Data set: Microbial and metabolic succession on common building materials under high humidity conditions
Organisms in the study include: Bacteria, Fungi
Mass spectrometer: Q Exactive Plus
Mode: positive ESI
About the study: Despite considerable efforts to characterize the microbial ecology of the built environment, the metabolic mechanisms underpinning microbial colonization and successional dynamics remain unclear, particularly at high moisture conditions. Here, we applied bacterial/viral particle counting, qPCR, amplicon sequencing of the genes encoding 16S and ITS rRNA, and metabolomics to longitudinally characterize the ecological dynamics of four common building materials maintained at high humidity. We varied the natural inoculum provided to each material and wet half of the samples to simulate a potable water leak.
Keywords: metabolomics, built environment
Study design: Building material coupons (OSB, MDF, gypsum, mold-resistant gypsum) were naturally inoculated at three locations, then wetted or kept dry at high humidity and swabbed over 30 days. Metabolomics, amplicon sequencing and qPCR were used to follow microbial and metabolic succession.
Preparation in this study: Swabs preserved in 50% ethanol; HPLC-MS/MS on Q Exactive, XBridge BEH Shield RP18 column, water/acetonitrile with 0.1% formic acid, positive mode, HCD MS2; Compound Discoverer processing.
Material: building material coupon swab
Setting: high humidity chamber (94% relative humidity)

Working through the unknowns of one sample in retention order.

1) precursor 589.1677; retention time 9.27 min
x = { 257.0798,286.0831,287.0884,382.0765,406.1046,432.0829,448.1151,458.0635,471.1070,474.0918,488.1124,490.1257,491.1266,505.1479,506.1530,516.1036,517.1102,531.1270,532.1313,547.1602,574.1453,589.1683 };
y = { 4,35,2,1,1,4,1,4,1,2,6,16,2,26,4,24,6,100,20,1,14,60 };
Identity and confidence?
[M+H]+ of C32H28O11; a weak lead is 2-hydroxydihydronigerone, COc1cc(OC)c2c(O)c3c(c(-c4c5cc(OC)cc(OC)c5c(O)c5c(=O)cc(C)oc45)c2c1)OC(C)(O)CC3=O or something close to it. Class: Naphthopyrans.
Annotated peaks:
  m/z 589.1683 C32H29O11+ (precursor)
  m/z 574.1453 C31H26O11+•
  m/z 531.1270 C29H23O10+
  m/z 517.1102 C28H21O10+
  m/z 516.1036 C28H20O10+•
  m/z 505.1479 C28H25O9+
  m/z 490.1257 C27H22O9+•
  m/z 286.0831 C16H14O5+•
Candidates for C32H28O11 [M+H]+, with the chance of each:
  Aurasperone E, COc1cc(OC)c2c(O)c3c(=O)cc(C)oc3c(-c3c(OC)cc4cc5c(c(O)c4c3OC)C(=O)CC(C)(O)O5)c2c1 (0.07)
  Rubasperone F, COc1cc(OC)c2c(O)c3c(=O)cc(C)oc3c(-c3c(OC)cc(OC)c4c(O)c5c(cc34)OC(C)(O)CC5=O)c2c1 (0.04)
  2-hydroxydihydronigerone, COc1cc(OC)c2c(O)c3c(c(-c4c5cc(OC)cc(OC)c5c(O)c5c(=O)cc(C)oc45)c2c1)OC(C)(O)CC3=O (0.03)
  something else (0.86)

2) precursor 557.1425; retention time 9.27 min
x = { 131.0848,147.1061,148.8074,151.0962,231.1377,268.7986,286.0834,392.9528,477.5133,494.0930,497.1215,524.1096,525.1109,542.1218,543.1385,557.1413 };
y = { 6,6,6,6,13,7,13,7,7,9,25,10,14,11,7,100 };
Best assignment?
Best ion formula, uncertain: C31H25O10+.

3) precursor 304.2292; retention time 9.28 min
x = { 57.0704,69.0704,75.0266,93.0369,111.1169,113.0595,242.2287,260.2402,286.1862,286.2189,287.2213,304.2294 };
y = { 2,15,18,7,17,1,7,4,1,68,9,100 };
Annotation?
Precursor loses H2O to 286.2189. Ranked ion formulas (unconfirmed): C16H34NO2S+ (score 0.58, explains 80%). The first would be C16H33NO2S as [M+H]+. If C16H34NO2S+: assigned ions: 286.2189 C16H32NOS+, 260.2402 C15H34NS+, 111.1169 C8H15+, 93.0369 C3H9OS+, 75.0266 C3H7S+, 69.0704 C5H9+.

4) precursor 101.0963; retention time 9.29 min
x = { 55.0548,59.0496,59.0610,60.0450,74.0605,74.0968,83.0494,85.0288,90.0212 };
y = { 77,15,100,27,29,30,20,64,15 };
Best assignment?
Best ion formula, uncertain: C6H13O+. Some main peaks are unassigned, so the spectrum may be mixed.

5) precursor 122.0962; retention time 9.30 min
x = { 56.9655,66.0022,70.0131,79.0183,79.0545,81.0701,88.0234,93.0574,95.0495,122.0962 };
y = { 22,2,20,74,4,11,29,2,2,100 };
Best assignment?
Composition C8H12N+; not identified further. This scan alone may not settle the call. Some main peaks are unassigned, so the spectrum may be mixed.

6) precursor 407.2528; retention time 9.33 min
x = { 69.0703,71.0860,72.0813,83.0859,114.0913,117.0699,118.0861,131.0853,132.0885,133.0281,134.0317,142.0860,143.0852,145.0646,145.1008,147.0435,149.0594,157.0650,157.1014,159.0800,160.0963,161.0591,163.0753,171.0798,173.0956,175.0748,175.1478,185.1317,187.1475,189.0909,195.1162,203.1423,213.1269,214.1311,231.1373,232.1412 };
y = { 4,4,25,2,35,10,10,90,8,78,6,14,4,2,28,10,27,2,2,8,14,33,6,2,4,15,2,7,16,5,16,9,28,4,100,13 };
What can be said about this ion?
Tentatively Purpuride D, CC(=O)NC(C(=O)OC1CCC(C)(C)C2C=CC3=C(COC3=O)C12C)C(C)C (C22H31NO5, [M+NH4]+).
Annotated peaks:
  m/z 231.1373 C15H19O2+
  m/z 213.1269 C15H17O+
  m/z 203.1423 C14H19O+
  m/z 195.1162 C15H15+
  m/z 189.0909 C12H13O2+
  m/z 187.1475 C14H19+
  m/z 185.1317 C14H17+
  m/z 175.0748 C11H11O2+
  m/z 173.0956 C12H13O+
  m/z 163.0753 C10H11O2+
  m/z 161.0591 C10H9O2+
  m/z 160.0963 C7H14NO3+
  m/z 159.0800 C11H11O+
  m/z 149.0594 C9H9O2+
  m/z 147.0435 C9H7O2+
  m/z 145.1008 C11H13+
  m/z 143.0852 C11H11+
  m/z 142.0860 C7H12NO2+
  m/z 133.0281 C8H5O2+
  m/z 131.0853 C10H11+
  m/z 118.0861 C5H12NO2+
  m/z 117.0699 C9H9+
  m/z 114.0913 C6H12NO+
  m/z 72.0813 C4H10N+
  m/z 69.0703 C5H9+
Candidates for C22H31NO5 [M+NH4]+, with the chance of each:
  Purpuride D, CC(=O)NC(C(=O)OC1CCC(C)(C)C2C=CC3=C(COC3=O)C12C)C(C)C (0.67)
  something else (0.33)

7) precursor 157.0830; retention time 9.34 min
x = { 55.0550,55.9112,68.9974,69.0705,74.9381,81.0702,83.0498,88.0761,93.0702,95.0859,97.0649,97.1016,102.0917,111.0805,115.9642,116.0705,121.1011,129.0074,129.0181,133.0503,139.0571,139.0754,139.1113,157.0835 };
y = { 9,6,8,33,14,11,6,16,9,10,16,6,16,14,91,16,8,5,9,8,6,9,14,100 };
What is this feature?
Best ion formula, uncertain: C6H14NaO3+. Another ion of the same compound would help confirm this. Some main peaks are unassigned, so the spectrum may be mixed.

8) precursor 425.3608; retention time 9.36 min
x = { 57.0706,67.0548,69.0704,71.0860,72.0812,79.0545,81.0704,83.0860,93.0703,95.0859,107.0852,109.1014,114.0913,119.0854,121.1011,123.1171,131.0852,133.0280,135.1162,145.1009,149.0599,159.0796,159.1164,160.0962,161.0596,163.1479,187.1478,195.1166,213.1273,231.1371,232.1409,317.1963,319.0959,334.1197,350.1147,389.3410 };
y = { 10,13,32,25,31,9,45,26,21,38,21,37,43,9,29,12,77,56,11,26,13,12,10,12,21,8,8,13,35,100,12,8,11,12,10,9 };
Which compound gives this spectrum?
Low-mass fragments fit 163.1479 C12H19+, 159.1164 C12H15+, 145.1009 C11H13+, 135.1162 C10H15+, 131.0852 C10H11+, 123.1171 C9H15+, 121.1011 C9H13+, 119.0854 C9H11+, 114.0913 C6H12NO+, 109.1014 C8H13+, 107.0852 C8H11+, 95.0859 C7H11+, 93.0703 C7H9+, 83.0860 C6H11+, 81.0704 C6H9+, 79.0545 C6H7+, 72.0812 C4H10N+, 71.0860 C5H11+, 69.0704 C5H9+, 67.0548 C5H7+, 57.0706 C4H9+.

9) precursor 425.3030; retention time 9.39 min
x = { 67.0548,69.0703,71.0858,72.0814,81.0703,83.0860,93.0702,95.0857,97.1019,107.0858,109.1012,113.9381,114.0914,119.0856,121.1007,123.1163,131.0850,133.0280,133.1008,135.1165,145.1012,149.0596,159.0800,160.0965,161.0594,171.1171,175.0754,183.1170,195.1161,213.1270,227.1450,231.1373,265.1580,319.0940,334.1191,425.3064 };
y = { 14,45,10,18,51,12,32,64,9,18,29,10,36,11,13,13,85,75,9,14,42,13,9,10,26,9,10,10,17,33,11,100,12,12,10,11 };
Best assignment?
Best ion formula, uncertain: C28H41O3+. This scan alone may not settle the call.
Annotated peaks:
  m/z 425.3064 C28H41O3+ (precursor)
  m/z 265.1580 C19H21O+
  m/z 231.1373 C15H19O2+
  m/z 213.1270 C15H17O+
  m/z 195.1161 C15H15+
  m/z 183.1170 C14H15+
  m/z 175.0754 C11H11O2+
  m/z 171.1171 C13H15+
  m/z 161.0594 C10H9O2+
  m/z 159.0800 C11H11O+
  m/z 149.0596 C9H9O2+
  m/z 145.1012 C11H13+
  m/z 135.1165 C10H15+
  m/z 133.1008 C10H13+
  m/z 133.0280 C8H5O2+
  m/z 131.0850 C10H11+
  m/z 123.1163 C9H15+
  m/z 121.1007 C9H13+
  m/z 119.0856 C9H11+
  m/z 109.1012 C8H13+
  m/z 107.0858 C8H11+
  m/z 97.1019 C7H13+
  m/z 95.0857 C7H11+
  m/z 93.0702 C7H9+
  m/z 83.0860 C6H11+
  m/z 81.0703 C6H9+
  m/z 71.0858 C5H11+
  m/z 69.0703 C5H9+
  m/z 67.0548 C5H7+

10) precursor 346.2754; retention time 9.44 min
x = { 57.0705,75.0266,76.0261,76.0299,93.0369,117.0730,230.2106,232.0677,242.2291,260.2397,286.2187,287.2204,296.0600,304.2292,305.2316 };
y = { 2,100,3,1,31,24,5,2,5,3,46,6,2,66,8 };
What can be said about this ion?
Precursor loses C3H6 to 304.2292. Ranked ion formulas (unconfirmed): C19H40NO2S+ (score 0.12, explains 78%).

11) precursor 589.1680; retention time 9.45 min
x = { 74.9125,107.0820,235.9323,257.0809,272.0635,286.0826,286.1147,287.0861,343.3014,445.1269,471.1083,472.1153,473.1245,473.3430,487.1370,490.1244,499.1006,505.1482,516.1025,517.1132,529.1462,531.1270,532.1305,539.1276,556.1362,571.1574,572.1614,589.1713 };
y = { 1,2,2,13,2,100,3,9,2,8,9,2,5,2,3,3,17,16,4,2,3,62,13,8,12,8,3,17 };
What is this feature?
[M+H]+ of C32H28O11; a weak lead is 2-hydroxydihydronigerone, COc1cc(OC)c2c(O)c3c(c(-c4c5cc(OC)cc(OC)c5c(O)c5c(=O)cc(C)oc45)c2c1)OC(C)(O)CC3=O or something close to it. Class: Naphthopyrans.
Annotated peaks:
  m/z 589.1713 C32H29O11+ (precursor)
  m/z 571.1574 C32H27O10+
  m/z 556.1362 C31H24O10+•
  m/z 531.1270 C29H23O10+
  m/z 505.1482 C28H25O9+
  m/z 499.1006 C28H19O9+
  m/z 473.1245 C27H21O8+
  m/z 471.1083 C27H19O8+
  m/z 445.1269 C26H21O7+
  m/z 286.0826 C16H14O5+•
  m/z 257.0809 C15H13O4+
Candidates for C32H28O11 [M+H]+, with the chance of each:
  Aurasperone E, COc1cc(OC)c2c(O)c3c(=O)cc(C)oc3c(-c3c(OC)cc4cc5c(c(O)c4c3OC)C(=O)CC(C)(O)O5)c2c1 (0.07)
  Rubasperone F, COc1cc(OC)c2c(O)c3c(=O)cc(C)oc3c(-c3c(OC)cc(OC)c4c(O)c5c(cc34)OC(C)(O)CC5=O)c2c1 (0.04)
  2-hydroxydihydronigerone, COc1cc(OC)c2c(O)c3c(c(-c4c5cc(OC)cc(OC)c5c(O)c5c(=O)cc(C)oc45)c2c1)OC(C)(O)CC3=O (0.03)
  something else (0.86)

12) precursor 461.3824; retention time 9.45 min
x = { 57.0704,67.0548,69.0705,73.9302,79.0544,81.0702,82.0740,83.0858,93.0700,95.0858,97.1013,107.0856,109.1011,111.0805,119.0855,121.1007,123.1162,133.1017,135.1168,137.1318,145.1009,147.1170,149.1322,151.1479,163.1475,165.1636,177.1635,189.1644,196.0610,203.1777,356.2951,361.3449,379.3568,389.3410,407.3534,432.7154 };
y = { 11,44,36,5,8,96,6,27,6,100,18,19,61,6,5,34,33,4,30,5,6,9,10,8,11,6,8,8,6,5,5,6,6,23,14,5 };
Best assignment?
Best ion formula, uncertain: C26H53O6+.
Annotated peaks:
  m/z 407.3534 C26H47O3+
  m/z 389.3410 C26H45O2+
  m/z 379.3568 C25H47O2+
  m/z 361.3449 C25H45O+
  m/z 189.1644 C14H21+
  m/z 177.1635 C13H21+
  m/z 165.1636 C12H21+
  m/z 163.1475 C12H19+
  m/z 151.1479 C11H19+
  m/z 149.1322 C11H17+
  m/z 147.1170 C11H15+
  m/z 145.1009 C11H13+
  m/z 137.1318 C10H17+
  m/z 135.1168 C10H15+
  m/z 133.1017 C10H13+
  m/z 123.1162 C9H15+
  m/z 121.1007 C9H13+
  m/z 119.0855 C9H11+
  m/z 111.0805 C7H11O+
  m/z 109.1011 C8H13+
  m/z 107.0856 C8H11+
  m/z 97.1013 C7H13+
  m/z 95.0858 C7H11+
  m/z 93.0700 C7H9+
  m/z 83.0858 C6H11+
  m/z 81.0702 C6H9+
  m/z 79.0544 C6H7+
  m/z 69.0705 C5H9+
  m/z 67.0548 C5H7+
  m/z 57.0704 C4H9+
Candidates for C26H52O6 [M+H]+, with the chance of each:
  [1,2,2,3,3-pentakis(hydroxymethyl)cycloicosyl]methanol, OCC1(CO)CCCCCCCCCCCCCCCCCC(CO)(CO)C1(CO)CO (0.10)
  something else (0.90)

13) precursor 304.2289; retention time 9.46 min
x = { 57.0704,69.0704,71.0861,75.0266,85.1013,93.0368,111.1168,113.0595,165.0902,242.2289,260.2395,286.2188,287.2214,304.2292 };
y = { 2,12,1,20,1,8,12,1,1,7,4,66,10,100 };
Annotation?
Precursor loses H2O to 286.2188. Low-mass fragments fit 111.1168 C8H15+, 69.0704 C5H9+. Ranked ion formulas (unconfirmed): C16H34NO2S+ (score 0.44, explains 83%).

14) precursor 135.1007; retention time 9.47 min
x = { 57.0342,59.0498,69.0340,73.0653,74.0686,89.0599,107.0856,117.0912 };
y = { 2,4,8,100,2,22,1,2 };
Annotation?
[M+H]+ of C6H14O3, probably 2-(2-Ethoxyethoxy)ethanol, CCOCCOCCO. Class: Organooxygen compounds.
Annotated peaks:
  m/z 89.0599 C4H9O2+
  m/z 73.0653 C4H9O+ (piece *CCOCC)
  m/z 69.0340 C4H5O+
  m/z 59.0498 C3H7O+
Candidates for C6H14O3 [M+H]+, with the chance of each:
  2-(2-Ethoxyethoxy)ethanol, CCOCCOCCO (0.80)
  something else (0.20)

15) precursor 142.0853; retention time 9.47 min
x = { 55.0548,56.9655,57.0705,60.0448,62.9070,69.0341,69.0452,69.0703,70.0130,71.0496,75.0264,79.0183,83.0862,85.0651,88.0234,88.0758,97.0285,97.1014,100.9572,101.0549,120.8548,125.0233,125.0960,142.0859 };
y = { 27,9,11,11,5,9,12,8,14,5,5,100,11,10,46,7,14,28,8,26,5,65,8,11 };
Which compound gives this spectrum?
Composition C7H12NO2+; not identified further.
